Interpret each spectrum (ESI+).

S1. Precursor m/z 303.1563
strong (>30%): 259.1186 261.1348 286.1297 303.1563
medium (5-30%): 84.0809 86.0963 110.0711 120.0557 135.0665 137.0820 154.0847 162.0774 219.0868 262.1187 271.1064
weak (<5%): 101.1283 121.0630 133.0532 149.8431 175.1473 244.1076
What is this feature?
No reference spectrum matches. Formula candidates: C14H19N6O2+ 0.79; C14H27N2OS2+ 0.20. The first would be C14H18N6O2 as [M+H]+. If C14H19N6O2+: fragment formulas: 286.1297 C14H16N5O2+, 261.1348 C13H17N4O2+, 259.1186 C13H15N4O2+, 244.1076 C13H14N3O2+, 219.0868 C10H11N4O2+, 162.0774 C7H8N5+, 137.0820 C6H9N4+, 135.0665 C6H7N4+, 120.0557 C6H6N3+, 110.0711 C5H8N3+, 86.0963 C5H12N+, 84.0809 C5H10N+. Precursor loses NH3 to 286.1297. tR 58 s.

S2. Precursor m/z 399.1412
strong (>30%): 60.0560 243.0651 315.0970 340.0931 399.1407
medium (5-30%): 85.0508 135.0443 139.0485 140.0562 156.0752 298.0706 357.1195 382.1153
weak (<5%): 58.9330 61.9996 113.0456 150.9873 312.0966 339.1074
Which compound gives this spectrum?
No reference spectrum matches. Formula: undetermined. Precursor loses NH3 to 382.1153. tR 60 s.

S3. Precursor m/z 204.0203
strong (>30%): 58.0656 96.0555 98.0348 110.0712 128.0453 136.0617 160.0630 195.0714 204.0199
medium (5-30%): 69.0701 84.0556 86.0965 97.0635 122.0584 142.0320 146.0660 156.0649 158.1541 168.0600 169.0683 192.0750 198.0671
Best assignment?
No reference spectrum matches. Formula: undetermined. By mass alone: 98.0348 C3H4N3O+, 84.0556 C3H6N3+. tR 61 s.

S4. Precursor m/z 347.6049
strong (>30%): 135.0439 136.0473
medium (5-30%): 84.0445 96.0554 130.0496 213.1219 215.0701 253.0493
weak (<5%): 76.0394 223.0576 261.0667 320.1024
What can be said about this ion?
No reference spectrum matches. Formula: undetermined. By mass alone: 130.0496 C5H8NO3+, 96.0554 C4H6N3+, 84.0445 C4H6NO+. tR 62 s.

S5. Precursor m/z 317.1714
strong (>30%): 137.0820 [C6H9N4+ loss of C9H12N2O2] 261.1345 [C13H17N4O2+ loss of C2H4N2] 273.1343 [C14H17N4O2+ loss of CH4N2] 317.1720 [C15H21N6O2+ (precursor)]
medium (5-30%): 110.0712 [C5H8N3+] 120.0556 [C6H6N3+ loss of C9H15N3O2] 149.0824 [C7H9N4+ loss of C8H12N2O2] 162.0550 [C9H8NO2+ loss of C6H13N5] 286.1295 [C14H16N5O2+ loss of CH5N] 300.1453 [C15H18N5O2+ loss of NH3]
weak (<5%): 137.0599 [C8H9O2+ loss of C7H12N6] 162.0770 234.1237 [C12H16N3O2+ loss of C3H5N3] 246.1111 262.1182 275.1501
What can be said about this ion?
Likely formula C15H20N6O2 ([M+H]+, ion C15H21N6O2+). tR 63 s.

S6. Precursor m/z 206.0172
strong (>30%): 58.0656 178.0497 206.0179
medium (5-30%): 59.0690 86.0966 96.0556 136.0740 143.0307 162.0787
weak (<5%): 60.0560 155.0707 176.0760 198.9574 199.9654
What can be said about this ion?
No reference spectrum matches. Formula: undetermined. tR 63 s.

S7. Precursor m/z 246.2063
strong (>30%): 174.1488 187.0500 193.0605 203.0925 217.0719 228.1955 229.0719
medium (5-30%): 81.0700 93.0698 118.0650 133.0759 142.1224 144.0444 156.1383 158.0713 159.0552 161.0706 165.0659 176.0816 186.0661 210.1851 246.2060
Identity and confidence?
Ion formula probably C13H28NO3+. Another ion of the same compound would help confirm this. Much of the strong signal is not assigned to this ion. tR 64 s.

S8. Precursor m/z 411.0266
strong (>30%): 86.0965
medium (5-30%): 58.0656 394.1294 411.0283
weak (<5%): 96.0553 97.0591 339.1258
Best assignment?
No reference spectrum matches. Formula: undetermined. By mass alone: 86.0965 C5H12N+, 58.0656 C3H8N+. tR 64 s.

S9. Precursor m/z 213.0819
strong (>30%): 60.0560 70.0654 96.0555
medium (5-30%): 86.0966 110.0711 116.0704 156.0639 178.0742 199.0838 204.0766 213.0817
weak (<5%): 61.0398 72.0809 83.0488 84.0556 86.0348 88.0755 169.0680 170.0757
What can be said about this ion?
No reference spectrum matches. Formula: undetermined. By mass alone: 110.0711 C5H8N3+, 96.0555 C4H6N3+, 86.0966 C5H12N+, 70.0654 C4H8N+. tR 65 s.

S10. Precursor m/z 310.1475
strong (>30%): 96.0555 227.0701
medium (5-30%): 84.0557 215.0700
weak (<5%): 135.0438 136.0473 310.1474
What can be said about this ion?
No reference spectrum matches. Formula: undetermined. By mass alone: 96.0555 C4H6N3+, 84.0557 C3H6N3+. tR 65 s.

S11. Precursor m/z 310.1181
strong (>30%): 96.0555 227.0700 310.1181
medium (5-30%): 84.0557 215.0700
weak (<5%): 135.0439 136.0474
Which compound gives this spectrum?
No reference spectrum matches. Formula candidates: C17H16N3O3+ 0.22. By mass alone: 96.0555 C4H6N3+, 84.0557 C3H6N3+. tR 68 s.

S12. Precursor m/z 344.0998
strong (>30%): 120.0556 [C6H6N3+] 255.0876 [C13H11N4O2+ loss of C2H3NO3] 344.0988 [C15H14N5O5+ (precursor)]
medium (5-30%): 110.0713 [C5H8N3+] 135.0663 [C6H7N4+] 162.0771 [C7H8N5+ loss of C8H6O5] 163.0850 [C7H9N5+•] 207.0748 [C8H9N5O2+•] 240.0763 [C13H10N3O2+ loss of C2H4N2O3] 258.0874 [C13H12N3O3+ loss of C2H2N2O2] 282.0997 300.1091 [C14H14N5O3+ loss of CO2] 326.0871
weak (<5%): 70.0654 [C4H8N+] 84.0809 86.0963 122.0708 [C6H8N3+] 136.0740 138.0663 [C6H8N3O+] 206.0670 [C8H8N5O2+ loss of C7H6O3] 224.0922 273.0983 [C13H13N4O3+ loss of C2HNO2]
Which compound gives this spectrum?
Ion formula probably C15H14N5O5+. tR 69 s.

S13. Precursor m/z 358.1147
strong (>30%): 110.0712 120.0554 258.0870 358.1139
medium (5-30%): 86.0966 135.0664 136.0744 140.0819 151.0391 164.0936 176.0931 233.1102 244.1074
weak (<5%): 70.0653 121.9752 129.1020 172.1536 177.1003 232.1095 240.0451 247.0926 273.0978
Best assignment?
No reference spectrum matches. Formula candidates: C16H16N5O5+ 0.47. By mass alone: 140.0819 C6H10N3O+, 135.0664 C6H7N4+, 129.1020 C6H13N2O+, 120.0554 C6H6N3+, 110.0712 C5H8N3+, 86.0966 C5H12N+, 70.0653 C4H8N+. tR 70 s.

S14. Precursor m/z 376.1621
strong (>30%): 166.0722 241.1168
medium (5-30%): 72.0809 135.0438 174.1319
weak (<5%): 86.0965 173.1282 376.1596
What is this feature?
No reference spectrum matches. Formula candidates: C17H22N5O5+ 0.15. By mass alone: 166.0722 C6H8N5O+, 72.0809 C4H10N+. tR 71 s.

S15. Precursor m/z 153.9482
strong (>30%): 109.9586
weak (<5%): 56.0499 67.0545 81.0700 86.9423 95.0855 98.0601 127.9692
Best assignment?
Reads as inorganic or metal-containing ion. tR 72 s.

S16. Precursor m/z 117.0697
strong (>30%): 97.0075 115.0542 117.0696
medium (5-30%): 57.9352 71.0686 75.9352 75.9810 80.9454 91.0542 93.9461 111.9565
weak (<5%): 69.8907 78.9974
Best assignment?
Ion formula probably C9H9+. tR 72 s.

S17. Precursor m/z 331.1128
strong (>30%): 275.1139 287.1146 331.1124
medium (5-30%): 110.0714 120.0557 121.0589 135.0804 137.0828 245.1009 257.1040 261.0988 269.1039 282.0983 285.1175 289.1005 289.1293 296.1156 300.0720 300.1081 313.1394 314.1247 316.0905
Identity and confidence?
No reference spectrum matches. Formula: undetermined. By mass alone: 135.0804 C9H11O+, 120.0557 C6H6N3+, 110.0714 C5H8N3+. tR 72 s.

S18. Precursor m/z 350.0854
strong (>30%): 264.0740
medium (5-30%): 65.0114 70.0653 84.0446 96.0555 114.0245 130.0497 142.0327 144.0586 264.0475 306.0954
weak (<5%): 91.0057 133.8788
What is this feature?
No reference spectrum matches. Formula: undetermined. Precursor loses CO2 to 306.0954. By mass alone: 130.0497 C5H8NO3+, 96.0555 C4H6N3+, 84.0446 C4H6NO+, 70.0653 C4H8N+. tR 74 s.

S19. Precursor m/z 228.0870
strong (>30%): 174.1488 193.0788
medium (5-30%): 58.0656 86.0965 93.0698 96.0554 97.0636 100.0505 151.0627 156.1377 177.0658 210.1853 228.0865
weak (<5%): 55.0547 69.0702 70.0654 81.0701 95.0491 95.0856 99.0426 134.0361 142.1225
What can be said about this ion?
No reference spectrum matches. Formula: undetermined. By mass alone: 100.0505 C3H6N3O+, 96.0554 C4H6N3+, 93.0698 C7H9+, 86.0965 C5H12N+, 58.0656 C3H8N+. tR 75 s.

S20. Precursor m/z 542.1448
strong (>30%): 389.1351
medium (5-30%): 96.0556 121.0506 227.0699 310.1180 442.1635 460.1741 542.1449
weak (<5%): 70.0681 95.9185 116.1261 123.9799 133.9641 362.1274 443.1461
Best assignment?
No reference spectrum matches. Formula: undetermined. By mass alone: 121.0506 C5H5N4+, 96.0556 C4H6N3+. tR 76 s.

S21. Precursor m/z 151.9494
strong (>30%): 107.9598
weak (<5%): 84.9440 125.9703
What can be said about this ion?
Reads as inorganic or metal-containing ion. tR 76 s.

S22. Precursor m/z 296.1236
strong (>30%): 74.0715 164.0704 [C9H10NO2+ loss of C4H8N2O3] 208.0603 [C10H10NO4+ loss of C3H8N2O]
medium (5-30%): 57.0452 [C2H5N2+] 135.0440 [C8H7O2+ loss of C5H11N3O3] 147.0438 [C9H7O2+ loss of C4H11N3O3] 264.0983 [C12H14N3O4+ loss of CH4O]
weak (<5%): 96.0555 114.0661 126.0663 132.0443 133.0281 134.0596 149.0595 162.0548 [C9H8NO2+ loss of C4H10N2O3] 163.0389 [C9H7O3+ loss of C4H11N3O2] 179.0682 201.0654 [C11H9N2O2+ loss of C2H9NO3] 218.0921 [C11H12N3O2+ loss of C2H6O3] 220.1074 247.0703 281.0826
Identity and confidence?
Likely formula C13H17N3O5 ([M+H]+, ion C13H18N3O5+). tR 79 s.

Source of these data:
Source given for the study: environmental samples
Mass spectrometer: Q Exactive
Sample: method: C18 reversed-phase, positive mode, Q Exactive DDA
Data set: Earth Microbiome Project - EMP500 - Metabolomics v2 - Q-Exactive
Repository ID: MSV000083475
